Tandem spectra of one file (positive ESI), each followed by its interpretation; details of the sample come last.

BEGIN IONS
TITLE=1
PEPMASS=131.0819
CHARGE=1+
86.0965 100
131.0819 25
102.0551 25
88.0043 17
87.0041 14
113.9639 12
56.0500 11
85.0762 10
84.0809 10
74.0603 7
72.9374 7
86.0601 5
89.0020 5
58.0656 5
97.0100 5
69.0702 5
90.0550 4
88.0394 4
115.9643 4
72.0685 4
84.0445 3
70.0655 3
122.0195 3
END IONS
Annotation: Likely formula C5H10N2O2 ([M+H]+, ion C5H11N2O2+). Some main peaks are unassigned, so the spectrum may be mixed. Eluted at 1.3 min.

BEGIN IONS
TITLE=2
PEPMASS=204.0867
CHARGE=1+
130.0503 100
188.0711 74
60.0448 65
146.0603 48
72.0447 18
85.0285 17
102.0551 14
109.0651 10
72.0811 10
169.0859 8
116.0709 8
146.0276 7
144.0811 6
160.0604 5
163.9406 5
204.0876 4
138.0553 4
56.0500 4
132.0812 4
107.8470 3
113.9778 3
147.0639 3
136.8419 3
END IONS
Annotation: Tentative composition C8H14NO5+. This ion alone may not settle the call. Eluted at 1.5 min.
Peak formulas, by exact mass: 56.0500 = C3H6N+ (loss of C5H8O5); 60.0448 = C2H6NO+ (loss of C6H8O4); 72.0447 = C3H6NO+ (loss of C5H8O4); 72.0811 = C4H10N+ (loss of C4H4O5); 85.0285 = C4H5O2+ (loss of C4H9NO3); 102.0551 = C4H8NO2+ (loss of C4H6O3); 109.0651 = C7H9O+ (loss of CH5NO4); 116.0709 = C5H10NO2+ (loss of C3H4O3); 130.0503 = C5H8NO3+ (loss of C3H6O2); 138.0553 = C7H8NO2+ (loss of CH6O3); 160.0604 = C6H10NO4+ (loss of C2H4O); 204.0876 = C8H14NO5+ (precursor)

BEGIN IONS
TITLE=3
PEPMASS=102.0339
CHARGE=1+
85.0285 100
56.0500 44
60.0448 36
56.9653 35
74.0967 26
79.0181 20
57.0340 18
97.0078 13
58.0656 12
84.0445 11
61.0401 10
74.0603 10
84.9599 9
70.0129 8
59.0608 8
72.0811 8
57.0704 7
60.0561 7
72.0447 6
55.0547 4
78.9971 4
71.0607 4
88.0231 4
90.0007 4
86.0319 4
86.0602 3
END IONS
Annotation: No annotation. Eluted at 1.2 min.

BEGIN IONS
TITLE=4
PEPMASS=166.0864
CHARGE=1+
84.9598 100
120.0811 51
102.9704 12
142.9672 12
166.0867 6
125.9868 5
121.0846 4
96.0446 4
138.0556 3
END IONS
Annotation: Composition C9H12NO2+; not identified further. Some main peaks are unassigned, so the spectrum may be mixed. Eluted at 1.5 min.

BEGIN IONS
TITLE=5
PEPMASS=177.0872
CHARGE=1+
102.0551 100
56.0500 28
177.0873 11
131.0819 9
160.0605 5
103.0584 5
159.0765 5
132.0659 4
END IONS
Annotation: [M+H]+ of C6H12N2O4, probably Ethylenediaminediacetic acid, O=C(O)CNCCNCC(=O)O. Likely class: Carboxylic acids and derivatives. Eluted at 1.2 min.
Peak formulas, by exact mass: 56.0500 = C3H6N+ (loss of C3H7NO4); 102.0551 = C4H8NO2+ (loss of C2H5NO2); 131.0819 = C5H11N2O2+ (loss of CH2O2); 132.0659 = C5H10NO3+ (loss of CH3NO); 159.0765 = C6H11N2O3+ (loss of H2O); 160.0605 = C6H10NO4+ (loss of NH3); 177.0873 = C6H13N2O4+ (precursor)
Structure candidates for C6H12N2O4 [M+H]+, most likely first: Ethylenediaminediacetic acid, O=C(O)CNCCNCC(=O)O: 0.72; 2-[2-aminoethyl(carboxymethyl)amino]acetic acid, NCCN(CC(=O)O)CC(=O)O: 0.11; other: 0.17

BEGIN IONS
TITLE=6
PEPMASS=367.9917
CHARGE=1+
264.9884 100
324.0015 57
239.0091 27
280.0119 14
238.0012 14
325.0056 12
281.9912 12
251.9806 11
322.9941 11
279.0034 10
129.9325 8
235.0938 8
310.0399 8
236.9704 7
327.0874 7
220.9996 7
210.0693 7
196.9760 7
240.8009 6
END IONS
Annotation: Reads as iron adduct ion (FeC9H14NO11+). Eluted at 1.4 min.

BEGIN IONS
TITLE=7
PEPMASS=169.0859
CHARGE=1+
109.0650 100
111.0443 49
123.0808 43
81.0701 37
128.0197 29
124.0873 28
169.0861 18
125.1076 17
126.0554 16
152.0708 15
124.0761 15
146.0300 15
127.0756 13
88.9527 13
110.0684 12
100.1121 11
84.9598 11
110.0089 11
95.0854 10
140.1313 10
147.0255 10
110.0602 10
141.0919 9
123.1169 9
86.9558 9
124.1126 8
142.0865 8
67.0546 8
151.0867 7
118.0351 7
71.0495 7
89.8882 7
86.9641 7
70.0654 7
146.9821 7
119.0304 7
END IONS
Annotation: Likely formula C9H12O3 ([M+H]+, ion C9H13O3+). Eluted at 1.5 min.
Peak formulas, by exact mass: 67.0546 = C5H7+ (loss of C4H6O3); 71.0495 = C4H7O+ (loss of C5H6O2); 81.0701 = C6H9+ (loss of C3H4O3); 95.0854 = C7H11+ (loss of C2H2O3); 109.0650 = C7H9O+ (loss of C2H4O2); 111.0443 = C6H7O2+ (loss of C3H6O); 123.0808 = C8H11O+ (loss of CH2O2); 127.0756 = C7H11O2+ (loss of C2H2O); 141.0919 = C8H13O2+ (loss of CO); 169.0861 = C9H13O3+ (precursor)
Structure candidates for C9H12O3 [M+H]+, most likely first: 3,5-dimethyl-5-(2-oxopropyl)furan-2-one, CC(=O)CC1(C)C=C(C)C(=O)O1: 0.19; 3-methyl-2-(3-oxobutyl)-2H-furan-5-one, CC(=O)CCC1OC(=O)C=C1C: 0.08; CC(=O)CCC1=C(C)COC1=O (in silico): 0.07; CC(=O)CC1OC(=O)C(C)=C1C (in silico): 0.03; other: 0.63

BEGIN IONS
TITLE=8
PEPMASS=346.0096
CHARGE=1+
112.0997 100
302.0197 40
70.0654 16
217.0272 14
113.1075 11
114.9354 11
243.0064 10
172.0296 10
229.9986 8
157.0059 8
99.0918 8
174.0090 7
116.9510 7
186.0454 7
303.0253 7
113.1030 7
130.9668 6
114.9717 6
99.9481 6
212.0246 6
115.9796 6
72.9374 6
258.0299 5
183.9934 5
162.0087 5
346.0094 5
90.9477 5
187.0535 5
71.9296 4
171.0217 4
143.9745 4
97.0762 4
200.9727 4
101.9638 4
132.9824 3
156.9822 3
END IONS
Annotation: Precursor loses CO2 to 302.0197. By mass alone: 113.1075 C6H13N2+, 99.0918 C5H11N2+, 70.0654 C4H8N+. Possible markers: 70.0654 (proline immonium). Eluted at 1.4 min.

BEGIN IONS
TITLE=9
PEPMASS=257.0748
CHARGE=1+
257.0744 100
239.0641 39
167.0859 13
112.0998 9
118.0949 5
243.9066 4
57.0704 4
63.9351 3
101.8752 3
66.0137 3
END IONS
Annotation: Likely formula C14H12N2OS ([M+H]+, ion C14H13N2OS+). A better scan would help confirm this. Eluted at 1.3 min.
Peak formulas, by exact mass: 167.0859 = C13H11+ (loss of CH2N2OS); 239.0641 = C14H11N2S+ (loss of H2O); 257.0744 = C14H13N2OS+ (precursor)
Structure candidates for C14H12N2OS [M+H]+, most likely first: [2-amino-5-(1,3-benzothiazol-2-yl)phenyl]methanol, Nc1ccc(-c2nc3ccccc3s2)cc1CO: 0.08; OCc1nc2ccc(Sc3ccccc3)cc2[nH]1 (in silico): 0.07; other: 0.85

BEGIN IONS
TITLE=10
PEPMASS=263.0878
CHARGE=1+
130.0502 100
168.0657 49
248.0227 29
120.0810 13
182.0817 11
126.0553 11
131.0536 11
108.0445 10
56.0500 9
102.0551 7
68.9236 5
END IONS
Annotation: Tentative composition C9H15N2O7+. This spectrum alone may not be enough to confirm it. Eluted at 1.5 min.
Peak formulas, by exact mass: 56.0500 = C3H6N+; 102.0551 = C4H8NO2+ (loss of C5H7NO5); 108.0445 = C6H6NO+ (loss of C3H9NO6); 120.0810 = C8H10N+ (loss of CH5NO7); 126.0553 = C6H8NO2+ (loss of C3H7NO5); 130.0502 = C5H8NO3+ (loss of C4H7NO4); 168.0657 = C8H10NO3+ (loss of CH5NO4)
Structure candidates for C9H14N2O7 [M+H]+, most likely first: O=CN(CCN(CC(=O)O)CC(=O)O)CC(=O)O (in silico): 0.14; other: 0.86

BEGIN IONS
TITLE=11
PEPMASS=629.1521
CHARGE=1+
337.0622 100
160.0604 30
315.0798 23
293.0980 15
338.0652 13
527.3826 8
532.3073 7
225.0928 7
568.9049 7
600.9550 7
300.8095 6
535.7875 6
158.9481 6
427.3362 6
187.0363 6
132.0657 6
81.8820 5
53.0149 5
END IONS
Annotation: By mass alone: 160.0604 C6H10NO4+, 132.0657 C5H10NO3+. Eluted at 1.5 min.

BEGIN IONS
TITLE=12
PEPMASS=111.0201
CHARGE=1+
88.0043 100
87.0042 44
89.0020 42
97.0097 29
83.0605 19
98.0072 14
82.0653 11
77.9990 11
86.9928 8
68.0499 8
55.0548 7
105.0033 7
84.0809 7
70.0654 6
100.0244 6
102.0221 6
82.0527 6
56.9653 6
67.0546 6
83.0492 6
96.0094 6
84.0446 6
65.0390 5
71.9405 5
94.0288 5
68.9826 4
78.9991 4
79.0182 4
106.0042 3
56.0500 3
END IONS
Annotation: Unassigned. Eluted at 1.1 min.

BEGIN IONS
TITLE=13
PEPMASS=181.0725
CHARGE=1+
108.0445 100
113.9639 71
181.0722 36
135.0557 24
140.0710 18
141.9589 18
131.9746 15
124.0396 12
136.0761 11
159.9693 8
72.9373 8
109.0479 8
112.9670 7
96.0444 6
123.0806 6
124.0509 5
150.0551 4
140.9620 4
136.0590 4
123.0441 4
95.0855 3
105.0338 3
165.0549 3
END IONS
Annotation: Tentatively Theophylline, Cn1c(=O)c2[nH]cnc2n(C)c1=O (C7H8N4O2, [M+H]+). Eluted at 1.2 min.

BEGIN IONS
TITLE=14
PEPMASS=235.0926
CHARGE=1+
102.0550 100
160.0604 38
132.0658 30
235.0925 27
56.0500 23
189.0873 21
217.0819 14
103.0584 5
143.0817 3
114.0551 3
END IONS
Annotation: [M+H]+ of C8H14N2O6, probably Ethylenediaminetriacetic acid, O=C(O)CNCCN(CC(=O)O)CC(=O)O. Likely class: Carboxylic acids and derivatives. Eluted at 1.2 min.
Peak formulas, by exact mass: 56.0500 = C3H6N+ (loss of C5H9NO6); 102.0550 = C4H8NO2+ (loss of C4H7NO4); 132.0658 = C5H10NO3+ (loss of C3H5NO3); 160.0604 = C6H10NO4+ (loss of C2H5NO2); 189.0873 = C7H13N2O4+ (loss of CH2O2); 217.0819 = C8H13N2O5+ (loss of H2O); 235.0925 = C8H15N2O6+ (precursor)
Structure candidates for C8H14N2O6 [M+H]+, most likely first: Ethylenediaminetriacetic acid, O=C(O)CNCCN(CC(=O)O)CC(=O)O: 0.71; other: 0.29

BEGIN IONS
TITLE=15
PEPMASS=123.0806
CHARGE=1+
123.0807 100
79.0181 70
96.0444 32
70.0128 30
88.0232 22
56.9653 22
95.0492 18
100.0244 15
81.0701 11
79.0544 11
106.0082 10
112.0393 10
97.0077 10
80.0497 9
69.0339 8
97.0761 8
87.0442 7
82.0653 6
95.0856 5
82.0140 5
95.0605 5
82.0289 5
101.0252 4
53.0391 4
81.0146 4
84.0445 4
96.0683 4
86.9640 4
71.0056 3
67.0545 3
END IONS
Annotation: Likely formula C8H10O ([M+H]+, ion C8H11O+). Eluted at 1.5 min.

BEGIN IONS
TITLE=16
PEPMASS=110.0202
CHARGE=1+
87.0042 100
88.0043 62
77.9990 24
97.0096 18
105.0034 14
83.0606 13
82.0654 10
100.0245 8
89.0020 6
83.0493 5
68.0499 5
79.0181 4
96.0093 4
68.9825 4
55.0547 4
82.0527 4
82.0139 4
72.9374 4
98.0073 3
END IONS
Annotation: Reads as magnesium adduct ion (MgC2H4N3O+). Eluted at 1.3 min.

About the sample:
Sample origin: Homo sapiens
Acquired on: Q Exactive
Study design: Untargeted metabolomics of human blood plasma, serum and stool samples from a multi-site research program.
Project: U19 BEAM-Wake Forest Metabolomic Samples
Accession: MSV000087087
